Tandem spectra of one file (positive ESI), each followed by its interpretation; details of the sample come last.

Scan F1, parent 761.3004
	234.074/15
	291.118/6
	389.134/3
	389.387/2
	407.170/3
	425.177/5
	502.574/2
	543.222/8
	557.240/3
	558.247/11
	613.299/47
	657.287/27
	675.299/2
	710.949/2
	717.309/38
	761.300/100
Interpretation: C36H50NaO16+; most likely C36H50O16 as [M+Na]+. No structure assigned. Estimated probability 0.88. Retention 210 s.
Peak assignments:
m/z 291.118 C23H15+
m/z 389.134 C31H17+
m/z 425.177 C19H30NaO9+
m/z 558.247 C30H38O10+•
m/z 613.299 C32H46NaO10+
m/z 657.287 C33H46NaO12+
m/z 675.299 C33H48NaO13+ (C3H2O3 lost)
m/z 717.309 C35H50NaO14+ (CO2 lost)
m/z 761.300 C36H50NaO16+ (precursor)

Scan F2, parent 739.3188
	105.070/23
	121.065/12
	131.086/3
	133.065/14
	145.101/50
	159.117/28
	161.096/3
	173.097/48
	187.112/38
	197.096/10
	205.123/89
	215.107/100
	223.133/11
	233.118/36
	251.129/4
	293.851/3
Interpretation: Ion formula probably C36H51O16+. Another ion of the same compound would help confirm this. Estimated probability 0.88. Retention 211 s.
Peak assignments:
m/z 105.070 C8H9+
m/z 121.065 C8H9O+
m/z 133.065 C9H9O+
m/z 145.101 C11H13+
m/z 159.117 C12H15+
m/z 173.097 C12H13O+
m/z 187.112 C13H15O+
m/z 197.096 C14H13O+
m/z 205.123 C13H17O2+
m/z 215.107 C14H15O2+
m/z 223.133 C13H19O3+
m/z 233.118 C14H17O3+

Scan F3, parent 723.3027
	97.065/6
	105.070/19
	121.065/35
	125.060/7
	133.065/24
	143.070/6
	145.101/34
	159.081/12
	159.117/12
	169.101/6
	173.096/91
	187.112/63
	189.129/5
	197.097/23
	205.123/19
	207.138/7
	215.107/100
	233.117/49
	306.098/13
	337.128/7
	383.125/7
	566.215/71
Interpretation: Candidate ion formulas, none certain: C39H47O13+, score 0.69. Top candidate: [M+H]+ of C39H46O13. Under C39H47O13+: fragments: 337.128 C17H21O7+, 233.117 C14H17O3+, 215.107 C14H15O2+, 207.138 C13H19O2+, 205.123 C13H17O2+, 197.097 C14H13O+, 187.112 C13H15O+, 173.096 C12H13O+, 169.101 C13H13+, 159.117 C12H15+, 159.081 C11H11O+, 145.101 C11H13+, 143.070 C7H11O3+, 133.065 C9H9O+, 125.060 C7H9O2+, 121.065 C8H9O+, 105.070 C8H9+, 97.065 C6H9O+. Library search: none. Retention 212 s.

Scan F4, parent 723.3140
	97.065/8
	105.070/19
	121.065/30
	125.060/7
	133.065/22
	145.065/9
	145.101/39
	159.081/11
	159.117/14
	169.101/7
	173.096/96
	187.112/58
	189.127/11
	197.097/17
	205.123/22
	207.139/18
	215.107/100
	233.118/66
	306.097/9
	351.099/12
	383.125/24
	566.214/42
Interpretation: Low-mass fragments fit 169.101 C13H13+, 159.117 C12H15+, 145.101 C11H13+, 125.060 C7H9O2+, 121.065 C8H9O+, 105.070 C8H9+, 97.065 C6H9O+. Candidate ion formulas, none certain: C38H47N2O12+, score 0.20. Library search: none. Retention 212 s.

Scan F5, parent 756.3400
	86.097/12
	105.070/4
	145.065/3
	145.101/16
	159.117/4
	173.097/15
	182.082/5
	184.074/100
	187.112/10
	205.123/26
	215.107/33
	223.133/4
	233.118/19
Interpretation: Low-mass fragments fit 145.101 C11H13+, 86.097 C5H12N+. Candidate ion formulas, none certain: C43H50NO11+, score 0.40. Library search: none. Retention 213 s.

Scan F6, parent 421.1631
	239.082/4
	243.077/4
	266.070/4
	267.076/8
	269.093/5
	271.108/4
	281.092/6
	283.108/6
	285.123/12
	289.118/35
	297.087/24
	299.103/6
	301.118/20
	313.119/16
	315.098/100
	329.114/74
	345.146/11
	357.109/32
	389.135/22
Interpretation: No formula scored well. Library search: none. Retention 213 s.

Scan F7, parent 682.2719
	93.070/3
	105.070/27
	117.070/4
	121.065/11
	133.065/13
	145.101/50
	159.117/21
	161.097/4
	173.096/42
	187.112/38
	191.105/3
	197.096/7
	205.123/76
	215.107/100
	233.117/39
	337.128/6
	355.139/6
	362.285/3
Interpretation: Candidate ion formulas, none certain: C32H44NO15+, score 0.81. Top candidate: [M+NH4]+ of C32H40O15. Under C32H44NO15+: main product ions: 355.139 C17H23O8+, 337.128 C17H21O7+, 233.117 C14H17O3+, 215.107 C14H15O2+, 205.123 C13H17O2+, 197.096 C14H13O+, 187.112 C13H15O+, 173.096 C12H13O+, 161.097 C11H13O+, 159.117 C12H15+, 145.101 C11H13+, 133.065 C9H9O+, 121.065 C8H9O+, 105.070 C8H9+. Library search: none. Retention 213 s.

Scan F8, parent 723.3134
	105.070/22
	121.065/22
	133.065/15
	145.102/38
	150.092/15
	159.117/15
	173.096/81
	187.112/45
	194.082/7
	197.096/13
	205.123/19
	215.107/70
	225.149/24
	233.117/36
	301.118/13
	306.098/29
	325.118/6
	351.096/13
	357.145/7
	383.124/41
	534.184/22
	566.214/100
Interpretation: Low-mass fragments fit 159.117 C12H15+, 150.092 C9H12NO+, 145.102 C11H13+, 121.065 C8H9O+, 105.070 C8H9+. Candidate ion formulas, none certain: C38H47N2O12+, score 0.18. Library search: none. Retention 214 s.

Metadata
Source: Cucumis melo (melon)
MS platform: Q Exactive
Sample: time: 5 days; material: leaves; treatment: co-inoculation Pseudomonas chlororaphis 1606 + Bacillus subtilis 3610
Dataset: bacterized leaves
